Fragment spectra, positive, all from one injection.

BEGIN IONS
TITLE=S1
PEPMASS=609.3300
124.0757 7 C7H10NO+
180.1021 100 C10H14NO2+
181.1055 13
182.0823 5 C9H12NO3+
301.1520 7 C12H21N4O5+
303.1711 37 C17H23N2O3+
304.1716 7
317.1500 5 C17H21N2O4+
484.2426 6
END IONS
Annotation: Ion C33H45N4O7+, likely [M+H]+ of C33H44N4O7; structure open. Likely class: Tetrapyrroles and derivatives. (p = 0.86). Retention time: 4.6 min.
Candidates for C33H44N4O7 [M+H]+, with the chance of each: CCC1=C(C)C(Cc2[nH]c(Cc3[nH]c(CC4NC(=O)C(C)=C4CCO)c(C)c3CCC(=O)O)c(CCC(=O)O)c2C)NC1=O: 0.30; CC=C1C(=O)NC(Cc2[nH]c(Cc3[nH]c(=CC4NC(=O)C(C)C4CC)c(=CO)c3CCC(=O)O)c(CCC(=O)O)c2C)C1C: 0.04; CCC1C(=O)NC(Cc2[nH]c(Cc3[nH]c(C=C4NC(=O)C(C)C4CC)c(C)c3CCC(=O)O)c(CCC(=O)O)c2C)C1=CO: 0.04; not listed: 0.62

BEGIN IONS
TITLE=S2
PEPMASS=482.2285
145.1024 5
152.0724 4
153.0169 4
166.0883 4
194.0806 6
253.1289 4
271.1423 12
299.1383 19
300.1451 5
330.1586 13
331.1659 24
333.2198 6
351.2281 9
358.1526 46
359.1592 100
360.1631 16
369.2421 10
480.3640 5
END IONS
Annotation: Ion C26H32N3O6+, likely [M+H]+ of C26H31N3O6; structure open. Retention time: 4.6 min.

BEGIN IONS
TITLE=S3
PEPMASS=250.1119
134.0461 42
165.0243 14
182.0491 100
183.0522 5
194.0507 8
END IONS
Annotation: Mass differences fit C5H8 to 182.0491. Small ions: 134.0461 C5H4N5+. Retention time: 4.6 min.

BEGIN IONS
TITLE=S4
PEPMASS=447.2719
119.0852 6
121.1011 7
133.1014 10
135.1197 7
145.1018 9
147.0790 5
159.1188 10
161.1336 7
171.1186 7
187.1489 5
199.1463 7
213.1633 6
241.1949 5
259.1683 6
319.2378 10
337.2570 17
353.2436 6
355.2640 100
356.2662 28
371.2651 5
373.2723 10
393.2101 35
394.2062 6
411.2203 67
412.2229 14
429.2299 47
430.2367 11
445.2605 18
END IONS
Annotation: Best ion formula, uncertain: C24H40NaO6+. Another ion of the same compound would help confirm this. Retention time: 4.7 min.

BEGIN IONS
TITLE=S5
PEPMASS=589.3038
140.0716 4 C7H10NO2+
299.1393 6 C17H19N2O3+
301.1555 5 C17H21N2O3+
333.1843 7
343.1654 10 C19H23N2O4+
346.1908 18 C22H24N3O+
348.2081 31 C22H26N3O+
349.2051 9
392.1994 16
405.2028 7 C21H29N2O6+
406.2120 20 C24H28N3O3+
407.2189 7 C21H31N2O6+
421.2350 26 C22H33N2O6+
422.2346 12 C26H32NO4+
447.2163 14 C28H31O5+
448.2198 4
464.2190 100 C26H30N3O5+
465.2242 77
466.2310 25
467.2364 7
589.3036 21 C33H41N4O6+ precursor
END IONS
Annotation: Ion C33H41N4O6+, likely [M+H]+ of C33H40N4O6; structure open. Likely class: Tetrapyrroles and derivatives. (p = 0.86). Retention time: 4.8 min.
Candidates for C33H40N4O6 [M+H]+, with the chance of each: CC=C1C(=CC2=NC(=Cc3[nH]c(CC4NC(=O)C(CC)=C4C)c(C)c3CCC(=O)O)C(CCC(=O)O)=C2C)NC(=O)C1C (in silico): 0.13; not listed: 0.87

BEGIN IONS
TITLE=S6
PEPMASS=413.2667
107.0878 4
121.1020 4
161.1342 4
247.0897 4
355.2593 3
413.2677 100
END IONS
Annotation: Ion C24H38NaO4+, likely [M+Na]+ of C24H38O4; structure open. Retention time: 4.9 min.

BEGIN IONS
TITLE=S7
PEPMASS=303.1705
107.0879 6
124.0774 13
131.0861 7 C10H11+
147.1153 7
148.0747 17
166.0856 10 C9H12NO2+
180.1012 14 C10H14NO2+
213.1038 7
214.1117 11
215.1181 24 C13H15N2O+ (loss of C4H8O2)
215.1572 7
224.1222 6
226.1232 10 C15H16NO+ (loss of C2H7NO2)
228.1247 16
229.1397 11
230.1385 12
240.1371 5
243.1491 100 C15H19N2O+ (loss of C2H4O2)
244.1538 18
303.1709 28 C17H23N2O3+ precursor
END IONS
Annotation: Ion C17H23N2O3+, likely [M+H]+ of C17H22N2O3; structure open. A better scan would help confirm this. (p = 0.88). Retention time: 5.0 min.

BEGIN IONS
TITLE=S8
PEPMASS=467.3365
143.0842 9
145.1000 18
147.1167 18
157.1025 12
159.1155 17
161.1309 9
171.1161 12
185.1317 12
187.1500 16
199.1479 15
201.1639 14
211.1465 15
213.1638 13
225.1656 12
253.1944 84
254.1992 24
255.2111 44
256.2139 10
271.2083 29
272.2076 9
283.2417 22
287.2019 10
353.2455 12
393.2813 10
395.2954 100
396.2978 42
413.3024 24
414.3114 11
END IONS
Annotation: Composition C27H47O6+; not identified further. A better scan would help confirm this. Retention time: 5.0 min.

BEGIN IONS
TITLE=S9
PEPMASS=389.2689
105.0709 30 C8H9+
107.0850 22 C8H11+
119.0865 29 C9H11+
131.0847 21
135.1196 21
143.0850 28 C11H11+
145.1018 21 C11H13+
157.1022 24 C12H13+
159.1165 25 C12H15+
169.1012 26 C13H13+
171.1172 30 C13H15+
183.1165 34 C14H15+
197.1331 25 C15H17+
199.1493 30 C15H19+
209.1346 22
211.1469 26
225.1614 23
227.1435 23 C16H19O+
235.1473 30
243.1405 21
245.1549 35 C16H21O2+
253.1583 27
271.1689 22 C18H23O2+
311.2033 22
317.2254 42
335.2378 93 C24H31O+ (loss of 3 H2O)
353.2477 100 C24H33O2+ (loss of 2 H2O)
371.2572 22
END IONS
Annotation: Likely 7-Ketodeoxycholic acid, CC(CCC(=O)O)C1CCC2C3C(=O)CC4CC(O)CCC4(C)C3CC(O)C12C (C24H38O5, [M+H-H2O]+). Likely class: Steroids and steroid derivatives. (p = 0.73). Retention time: 5.1 min.
Candidates, with the chance of each: 7-Ketodeoxycholic acid, CC(CCC(=O)O)C1CCC2C3C(=O)CC4CC(O)CCC4(C)C3CC(O)C12C as [M+H-H2O]+: 0.73; 9(11),(5beta)-Cholenic acid-3alpha-ol-12-one, CC(CCC(=O)O)C1CCC2C3CCC4CC(O)CCC4(C)C3=CC(=O)C12C as [M+H]+: 0.04; not listed: 0.23

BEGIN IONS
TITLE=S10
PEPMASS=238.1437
108.0821 4
109.0638 7
136.1122 33 C9H14N+
148.0756 17 C9H10NO+ (loss of C4H10O2)
150.1275 6 C10H16N+ (loss of C3H4O3)
178.1228 100 C11H16NO+ (loss of C2H4O2)
179.1246 11
238.1430 8 C13H20NO3+ precursor
END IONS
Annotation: Ion C13H20NO3+, likely [M+H]+ of C13H19NO3; structure open. (p = 0.85). Retention time: 5.1 min.

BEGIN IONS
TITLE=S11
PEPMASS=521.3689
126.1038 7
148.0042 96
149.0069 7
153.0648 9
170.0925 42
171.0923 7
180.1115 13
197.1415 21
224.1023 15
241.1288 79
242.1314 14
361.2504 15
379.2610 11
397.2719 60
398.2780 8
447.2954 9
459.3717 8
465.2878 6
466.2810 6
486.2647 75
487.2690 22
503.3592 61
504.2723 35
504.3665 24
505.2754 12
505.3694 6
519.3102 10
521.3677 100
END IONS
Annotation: Ion C28H49N4O5+, likely [M+H]+ of C28H48N4O5; structure open. Retention time: 5.2 min.

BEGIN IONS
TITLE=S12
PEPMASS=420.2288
130.0651 16 C9H8N+
166.0862 36 C9H12NO2+
180.1017 10 C10H14NO2+
295.1444 100 C18H19N2O2+
296.1481 22
297.1508 4
END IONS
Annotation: Best ion formula, uncertain: C25H30N3O3+. (p = 0.61). Retention time: 5.2 min.

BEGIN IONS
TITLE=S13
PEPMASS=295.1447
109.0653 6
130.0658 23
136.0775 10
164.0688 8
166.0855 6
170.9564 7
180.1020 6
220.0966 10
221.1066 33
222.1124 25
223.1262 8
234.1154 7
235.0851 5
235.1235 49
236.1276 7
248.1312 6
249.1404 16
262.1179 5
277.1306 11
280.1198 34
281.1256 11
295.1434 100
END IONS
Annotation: Mass differences fit CH2O2 to 249.1404, C2H4O2 to 235.1235. Small ions: 130.0658 C9H8N+, 109.0653 C7H9O+. Retention time: 5.2 min.

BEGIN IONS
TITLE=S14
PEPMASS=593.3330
124.0758 7 C7H10NO+
180.1020 100 C10H14NO2+
181.1055 12
303.1701 50 C17H23N2O3+
304.1733 10
343.1653 13 C19H23N2O4+
344.1721 11
468.2491 10 C26H34N3O5+
END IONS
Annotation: [M+H]+ of C33H44N4O6; best candidate, uncertain: Urobilinogen, CCC1=C(C)C(Cc2[nH]c(Cc3[nH]c(CC4NC(=O)C(C)=C4CC)c(C)c3CCC(=O)O)c(CCC(=O)O)c2C)NC1=O. Likely class: Tetrapyrroles and derivatives. (p = 0.69). Retention time: 5.5 min.
Candidates for C33H44N4O6 [M+H]+, with the chance of each: Urobilinogen, CCC1=C(C)C(Cc2[nH]c(Cc3[nH]c(CC4NC(=O)C(C)=C4CC)c(C)c3CCC(=O)O)c(CCC(=O)O)c2C)NC1=O: 0.69; CCC1=C(C)C(Cc2[nH]c(Cc3[nH]c(CC4NC(=O)C(CC)=C4C)c(C)c3CCC(=O)O)c(CCC(=O)O)c2C)NC1=O: 0.06; not listed: 0.25

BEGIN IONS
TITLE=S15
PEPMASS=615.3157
146.0573 7 C7H9NNaO+
180.1024 8 C10H14NO2+
202.0843 52 C10H13NNaO2+
203.0874 6
303.1707 5 C17H23N2O3+
313.1522 100
314.1559 20
325.1522 50
326.1557 12
490.2306 11 C26H33N3NaO5+
615.3141 38 C33H44N4NaO6+ precursor
END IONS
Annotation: Likely Urobilinogen, CCC1=C(C)C(Cc2[nH]c(Cc3[nH]c(CC4NC(=O)C(C)=C4CC)c(C)c3CCC(=O)O)c(CCC(=O)O)c2C)NC1=O (C33H44N4O6, [M+Na]+). Likely class: Tetrapyrroles and derivatives. (p = 0.71). Retention time: 5.5 min.
Candidates for C33H44N4O6 [M+Na]+, with the chance of each: Urobilinogen, CCC1=C(C)C(Cc2[nH]c(Cc3[nH]c(CC4NC(=O)C(C)=C4CC)c(C)c3CCC(=O)O)c(CCC(=O)O)c2C)NC1=O: 0.71; CCC1=C(C)C(Cc2[nH]c(Cc3[nH]c(CC4NC(=O)C(CC)=C4C)c(C)c3CCC(=O)O)c(CCC(=O)O)c2C)NC1=O: 0.08; not listed: 0.21

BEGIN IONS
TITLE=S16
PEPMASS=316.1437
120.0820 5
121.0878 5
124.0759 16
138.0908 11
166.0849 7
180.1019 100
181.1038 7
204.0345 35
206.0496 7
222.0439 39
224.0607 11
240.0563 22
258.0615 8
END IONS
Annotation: Reads as calcium adduct ion (CaC13H26NO5+). (p = 0.51). Retention time: 5.5 min.

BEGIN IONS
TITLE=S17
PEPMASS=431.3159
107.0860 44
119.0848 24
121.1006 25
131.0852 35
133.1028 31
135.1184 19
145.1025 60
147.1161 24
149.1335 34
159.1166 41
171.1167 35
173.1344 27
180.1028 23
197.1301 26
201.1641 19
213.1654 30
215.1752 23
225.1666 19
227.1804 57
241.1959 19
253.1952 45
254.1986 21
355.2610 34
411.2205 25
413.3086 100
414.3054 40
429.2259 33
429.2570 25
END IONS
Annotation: Composition C27H43O4+; not identified further. A better scan would help confirm this. Retention time: 5.5 min.

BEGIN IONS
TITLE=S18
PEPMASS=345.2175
123.0555 8 C6H7N2O+
124.0767 7 C7H10NO+
138.0919 6 C8H12NO+
146.0600 38 C9H8NO+
147.0551 23 C8H7N2O+
160.0649 7
161.0705 17 C9H9N2O+
162.0540 9
180.1019 60 C10H14NO2+
184.0761 24 C12H10NO+
185.0735 13
187.0875 8 C11H11N2O+
198.0536 6
199.0887 12
200.0907 8
201.0670 10 C11H9N2O2+
201.1001 6
204.0348 18
206.0684 15 C10H10N2O3+•
207.0748 7
216.0667 15 C12H10NO3+
219.0760 25 C11H11N2O3+
222.0465 10
284.2006 38 C19H26NO+ (loss of CH3NO2)
285.1966 100 C18H25N2O+ (loss of C2H4O2)
286.2008 19
329.1174 12
345.2180 36 C20H29N2O3+ precursor
END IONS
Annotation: Ion C20H29N2O3+, likely [M+H]+ of C20H28N2O3; structure open. A better scan would help confirm this. (p = 0.79). Retention time: 5.5 min.

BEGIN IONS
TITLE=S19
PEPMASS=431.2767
93.0702 3 C7H9+
95.0845 5
105.0701 2 C8H9+
133.1023 5 C10H13+
137.0482 3
143.0864 2 C11H11+
147.1199 4
159.1157 2
161.1335 5 C12H17+
175.1472 2
199.1467 4
213.1646 3 C16H21+
215.1810 3
225.1671 2
231.1716 2 C14H24NaO+
271.2057 3 C19H27O+
339.2729 4
355.2620 3 C22H36NaO2+ (loss of C2H4O3)
385.2666 2
413.2664 55 C24H38NaO4+ (loss of H2O)
414.2791 12
429.2571 12
431.2768 100 C24H40NaO5+ precursor
END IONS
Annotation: Composition C24H40NaO5+; not identified further. A better scan would help confirm this. (p = 0.97). Retention time: 5.6 min.

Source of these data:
Species: Acinonyx jubatus
Instrument: maXis
Preparation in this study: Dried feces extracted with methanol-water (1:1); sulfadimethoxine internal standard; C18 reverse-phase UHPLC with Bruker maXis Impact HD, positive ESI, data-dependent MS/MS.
This injection: method: C18 positive ESI maXis; material: feces; health: unhealthy; treatment: original diet (Special Beef)
Data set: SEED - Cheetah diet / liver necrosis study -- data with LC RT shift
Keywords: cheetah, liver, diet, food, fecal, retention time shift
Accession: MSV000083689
